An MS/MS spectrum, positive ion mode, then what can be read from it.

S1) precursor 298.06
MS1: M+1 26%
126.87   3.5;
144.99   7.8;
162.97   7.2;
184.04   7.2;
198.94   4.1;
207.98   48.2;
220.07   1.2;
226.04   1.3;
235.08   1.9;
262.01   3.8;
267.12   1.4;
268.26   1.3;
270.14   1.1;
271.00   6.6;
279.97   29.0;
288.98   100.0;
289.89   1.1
Likely inorganic or metal-containing ion. Estimated probability 0.65. Observed at 21.4 min. Energy setting: 35.

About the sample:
Listed for the study as a whole: food metagenome, blank sample
Instrument: LTQ-FT (Thermo Fisher Scientific)
Sample: food: Honey; organism: food metagenome
Data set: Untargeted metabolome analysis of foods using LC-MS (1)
